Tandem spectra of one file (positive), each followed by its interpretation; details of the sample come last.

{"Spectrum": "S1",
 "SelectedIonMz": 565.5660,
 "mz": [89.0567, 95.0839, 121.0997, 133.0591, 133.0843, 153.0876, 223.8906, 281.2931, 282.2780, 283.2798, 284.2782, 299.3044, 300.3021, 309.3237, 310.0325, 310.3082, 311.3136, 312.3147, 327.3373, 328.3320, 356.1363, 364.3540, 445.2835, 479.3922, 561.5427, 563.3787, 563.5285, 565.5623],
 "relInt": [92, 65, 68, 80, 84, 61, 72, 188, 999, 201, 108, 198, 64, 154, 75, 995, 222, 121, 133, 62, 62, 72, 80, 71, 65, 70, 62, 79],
 "assignment": ["", "C7H11+", "C9H13+", "", "", "", "", "C18H37N2+", "C18H36NO+", "", "", "C18H39N2O+", "", "C20H41N2+", "", "C20H40NO+", "", "", "C20H43N2O+", "", "", "C24H46NO+", "", "", "", "", "", "C36H73N2O2+ precursor"]}
Ion formula probably C36H73N2O2+. Estimated probability 0.57. It comes off at 10.9 min.
Structure candidates for C36H72N2O2 [M+H]+, most likely first: 19% N-[2-(hexadecanoylamino)ethyl]octadecanamide, CCCCCCCCCCCCCCCCCC(=O)NCCNC(=O)CCCCCCCCCCCCCCC; 9% N-[4-(hexadecanoylamino)butyl]hexadecanamide, CCCCCCCCCCCCCCCC(=O)NCCCCNC(=O)CCCCCCCCCCCCCCC; 72% not listed

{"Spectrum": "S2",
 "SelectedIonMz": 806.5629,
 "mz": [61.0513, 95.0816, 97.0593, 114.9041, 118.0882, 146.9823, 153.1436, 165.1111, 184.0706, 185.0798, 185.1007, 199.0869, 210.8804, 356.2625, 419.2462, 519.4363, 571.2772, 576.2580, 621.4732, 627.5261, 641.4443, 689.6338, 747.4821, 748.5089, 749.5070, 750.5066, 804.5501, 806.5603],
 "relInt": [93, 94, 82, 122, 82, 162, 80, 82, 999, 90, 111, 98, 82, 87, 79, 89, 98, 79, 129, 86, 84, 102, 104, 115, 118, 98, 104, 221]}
The ion is C46H81NO8P+. A better scan would help confirm this. It comes off at 11.2 min.

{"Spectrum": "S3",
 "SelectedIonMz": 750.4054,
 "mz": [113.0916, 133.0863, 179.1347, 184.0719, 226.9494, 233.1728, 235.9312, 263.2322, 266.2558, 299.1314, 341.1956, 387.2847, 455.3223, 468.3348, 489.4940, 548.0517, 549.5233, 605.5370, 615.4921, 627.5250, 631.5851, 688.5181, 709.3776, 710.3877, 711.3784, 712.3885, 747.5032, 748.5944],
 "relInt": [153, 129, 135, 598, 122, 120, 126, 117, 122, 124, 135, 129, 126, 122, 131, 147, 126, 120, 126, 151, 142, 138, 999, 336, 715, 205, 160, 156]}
Tentative formulas, best first: C39H60NO13+ 0.15. It comes off at 11.3 min.

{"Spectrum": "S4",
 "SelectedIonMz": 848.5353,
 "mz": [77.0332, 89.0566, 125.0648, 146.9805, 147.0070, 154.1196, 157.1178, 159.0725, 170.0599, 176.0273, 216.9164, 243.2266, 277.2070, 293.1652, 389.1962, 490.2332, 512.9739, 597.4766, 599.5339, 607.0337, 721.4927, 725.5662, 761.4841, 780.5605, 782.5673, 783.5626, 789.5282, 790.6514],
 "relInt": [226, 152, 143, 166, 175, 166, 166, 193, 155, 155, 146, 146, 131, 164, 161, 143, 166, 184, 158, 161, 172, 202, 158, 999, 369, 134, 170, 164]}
Ion formula probably C45H80NNaO10P+. This ion alone may not settle the call. It comes off at 11.3 min.

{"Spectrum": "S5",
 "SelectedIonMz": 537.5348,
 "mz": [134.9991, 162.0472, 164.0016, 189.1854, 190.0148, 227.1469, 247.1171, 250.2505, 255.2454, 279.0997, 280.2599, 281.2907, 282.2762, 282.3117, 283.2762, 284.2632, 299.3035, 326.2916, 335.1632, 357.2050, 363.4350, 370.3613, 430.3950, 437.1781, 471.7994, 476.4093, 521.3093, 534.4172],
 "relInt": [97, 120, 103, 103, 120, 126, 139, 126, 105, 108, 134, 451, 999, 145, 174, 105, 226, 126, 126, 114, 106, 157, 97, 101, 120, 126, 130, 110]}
Ion formula probably C34H69N2O2+. A better scan would help confirm this. Much of the strong signal is not assigned to this ion. It comes off at 11.4 min.

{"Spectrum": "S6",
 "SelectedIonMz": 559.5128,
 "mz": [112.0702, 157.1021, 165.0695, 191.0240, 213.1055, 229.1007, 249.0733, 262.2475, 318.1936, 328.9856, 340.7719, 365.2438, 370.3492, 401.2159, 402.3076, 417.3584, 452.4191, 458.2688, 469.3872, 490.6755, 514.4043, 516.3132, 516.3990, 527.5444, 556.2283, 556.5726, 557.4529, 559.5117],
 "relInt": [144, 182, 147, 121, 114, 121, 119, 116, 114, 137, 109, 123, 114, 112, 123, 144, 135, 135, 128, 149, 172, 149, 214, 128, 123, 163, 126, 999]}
Ion formula probably C34H68N2NaO2+. This ion alone may not settle the call. Much of the strong signal is not assigned to this ion. It comes off at 11.5 min.

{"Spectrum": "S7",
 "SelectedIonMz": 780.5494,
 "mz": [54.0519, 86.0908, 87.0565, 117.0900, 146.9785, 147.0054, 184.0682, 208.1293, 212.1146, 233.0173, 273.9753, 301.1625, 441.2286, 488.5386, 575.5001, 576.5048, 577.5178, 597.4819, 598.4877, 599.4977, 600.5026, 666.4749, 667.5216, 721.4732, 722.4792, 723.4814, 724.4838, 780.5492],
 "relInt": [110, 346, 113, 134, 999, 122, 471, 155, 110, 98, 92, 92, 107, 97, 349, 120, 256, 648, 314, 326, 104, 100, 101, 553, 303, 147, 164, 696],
 "assignment": ["", "", "", "C6H13O2+", "", "", "", "C10H19NNaO2+", "", "C6H11NaO6P+", "", "", "", "", "", "", "", "", "", "", "", "", "", "C39H71NaO8P+ (C3H9N lost)", "", "", "C38H72NNaO8P+ (C4H8 lost)", "C42H80NNaO8P+ precursor"]}
The ion is C42H80NNaO8P+. Likely class: Glycerophospholipids. Estimated probability 0.97. It comes off at 11.6 min.

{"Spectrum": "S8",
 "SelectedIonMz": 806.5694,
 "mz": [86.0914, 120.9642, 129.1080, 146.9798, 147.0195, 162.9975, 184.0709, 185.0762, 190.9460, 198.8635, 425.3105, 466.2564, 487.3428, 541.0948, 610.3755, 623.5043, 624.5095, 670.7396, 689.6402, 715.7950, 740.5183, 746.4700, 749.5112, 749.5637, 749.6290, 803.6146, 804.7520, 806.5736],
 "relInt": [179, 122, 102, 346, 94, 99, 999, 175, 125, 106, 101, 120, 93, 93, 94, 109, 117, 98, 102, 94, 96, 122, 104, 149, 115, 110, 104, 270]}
Ion C46H81NO8P+, likely [M+H]+ of C46H80NO8P; structure open. It comes off at 11.7 min.

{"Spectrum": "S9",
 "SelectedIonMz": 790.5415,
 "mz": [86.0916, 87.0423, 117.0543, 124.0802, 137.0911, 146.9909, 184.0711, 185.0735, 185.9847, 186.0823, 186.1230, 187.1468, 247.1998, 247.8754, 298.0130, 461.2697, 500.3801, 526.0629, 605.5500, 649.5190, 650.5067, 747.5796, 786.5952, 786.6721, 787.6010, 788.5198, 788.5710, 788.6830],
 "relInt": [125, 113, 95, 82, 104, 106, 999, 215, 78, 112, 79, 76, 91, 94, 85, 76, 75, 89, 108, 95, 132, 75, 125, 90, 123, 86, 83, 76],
 "assignment": ["", "", "C5H9O3+", "", "", "", "", "", "", "", "", "C14H19+", "", "", "", "", "", "", "C39H73O4+", "C43H69O4+", "", "", "", "", "", "", "", ""]}
Ion formula probably C45H77NO8P+. Likely class: Glycerophospholipids. Estimated probability 0.74. It comes off at 11.7 min.

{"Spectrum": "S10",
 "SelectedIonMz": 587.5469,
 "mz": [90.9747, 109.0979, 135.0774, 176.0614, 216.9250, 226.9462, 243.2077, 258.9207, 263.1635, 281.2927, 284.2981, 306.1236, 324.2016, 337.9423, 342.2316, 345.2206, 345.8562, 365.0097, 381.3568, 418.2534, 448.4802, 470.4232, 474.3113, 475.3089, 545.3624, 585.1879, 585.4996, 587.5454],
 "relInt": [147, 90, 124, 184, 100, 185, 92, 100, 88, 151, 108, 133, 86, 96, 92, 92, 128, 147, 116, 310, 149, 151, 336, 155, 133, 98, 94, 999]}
Ion formula probably C36H72N2NaO2+. This ion alone may not settle the call. It comes off at 11.8 min.

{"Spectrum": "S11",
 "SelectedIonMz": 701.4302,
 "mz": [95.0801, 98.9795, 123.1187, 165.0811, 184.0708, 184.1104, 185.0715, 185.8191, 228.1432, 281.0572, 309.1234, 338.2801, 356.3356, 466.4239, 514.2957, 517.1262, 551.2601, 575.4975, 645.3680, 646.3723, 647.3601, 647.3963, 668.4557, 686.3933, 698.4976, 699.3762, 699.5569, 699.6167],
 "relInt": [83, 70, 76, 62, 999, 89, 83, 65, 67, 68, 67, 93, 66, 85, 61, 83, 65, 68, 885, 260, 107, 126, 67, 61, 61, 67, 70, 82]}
Neutral losses: 3 H2O to 647.3963, C4H8 to 645.3680. It comes off at 12.0 min.

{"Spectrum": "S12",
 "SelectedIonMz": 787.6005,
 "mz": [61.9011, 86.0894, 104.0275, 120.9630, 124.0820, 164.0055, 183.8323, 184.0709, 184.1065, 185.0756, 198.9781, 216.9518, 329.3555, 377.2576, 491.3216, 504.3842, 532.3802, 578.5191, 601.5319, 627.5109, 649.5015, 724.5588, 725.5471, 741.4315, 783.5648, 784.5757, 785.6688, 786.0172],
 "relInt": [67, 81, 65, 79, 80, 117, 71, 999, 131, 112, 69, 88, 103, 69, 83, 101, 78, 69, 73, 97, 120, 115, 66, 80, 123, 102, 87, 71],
 "assignment": ["", "", "", "", "", "", "", "", "", "", "C7H4O5P+", "", "", "", "C24H48N2O6P+", "", "", "", "", "C37H72O5P+", "", "C42H79NO6P+ (CH5NO2 lost)", "C42H78O7P+ (CH6N2O lost)", "", "", "", "", ""]}
Ion formula probably C43H84N2O8P+. It comes off at 12.2 min.

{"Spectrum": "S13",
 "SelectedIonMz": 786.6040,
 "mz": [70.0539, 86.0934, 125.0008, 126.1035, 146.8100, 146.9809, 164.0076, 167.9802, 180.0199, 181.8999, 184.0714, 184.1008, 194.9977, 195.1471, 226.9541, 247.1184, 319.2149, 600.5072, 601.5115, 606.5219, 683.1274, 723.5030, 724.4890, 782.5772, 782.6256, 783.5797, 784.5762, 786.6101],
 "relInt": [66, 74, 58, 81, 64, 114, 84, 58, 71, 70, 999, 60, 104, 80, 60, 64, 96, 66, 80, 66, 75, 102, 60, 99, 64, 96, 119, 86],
 "assignment": ["", "", "", "", "", "", "", "", "", "", "", "", "", "", "", "", "", "C35H71NO4P+", "", "", "", "", "", "", "", "", "", ""]}
Ion formula probably C44H85NO8P+. Likely class: Glycerophospholipids. Estimated probability 0.81. It comes off at 12.5 min.

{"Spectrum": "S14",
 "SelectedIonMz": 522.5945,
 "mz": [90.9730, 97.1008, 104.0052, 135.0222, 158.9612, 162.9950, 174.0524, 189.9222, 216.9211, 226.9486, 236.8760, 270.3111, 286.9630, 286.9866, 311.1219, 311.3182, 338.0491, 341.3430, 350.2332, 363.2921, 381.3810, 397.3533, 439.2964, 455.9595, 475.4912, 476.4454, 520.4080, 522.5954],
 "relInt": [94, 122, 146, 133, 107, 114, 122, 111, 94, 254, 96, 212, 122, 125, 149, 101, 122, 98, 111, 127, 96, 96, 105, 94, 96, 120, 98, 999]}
Ion formula probably C36H76N+. A better scan would help confirm this. Much of the strong signal is not assigned to this ion. It comes off at 12.5 min.

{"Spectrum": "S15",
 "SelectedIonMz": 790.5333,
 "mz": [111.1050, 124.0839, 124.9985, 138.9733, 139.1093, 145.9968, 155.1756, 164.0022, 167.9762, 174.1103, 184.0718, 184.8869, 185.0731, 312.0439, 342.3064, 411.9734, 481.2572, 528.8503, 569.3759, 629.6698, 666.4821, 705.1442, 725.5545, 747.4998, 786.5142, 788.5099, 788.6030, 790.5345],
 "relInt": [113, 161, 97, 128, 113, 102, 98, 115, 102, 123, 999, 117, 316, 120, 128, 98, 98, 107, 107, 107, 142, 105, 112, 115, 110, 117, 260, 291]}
Ion formula probably C45H77NO8P+. A better scan would help confirm this. It comes off at 12.9 min.

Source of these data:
Species named by the depositors: Homo sapiens
Acquired on: maXis
Preparation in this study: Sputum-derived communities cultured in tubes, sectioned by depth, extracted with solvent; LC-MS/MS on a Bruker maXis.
Material: sputum culture section
Dataset: 3D WinCF Tubes
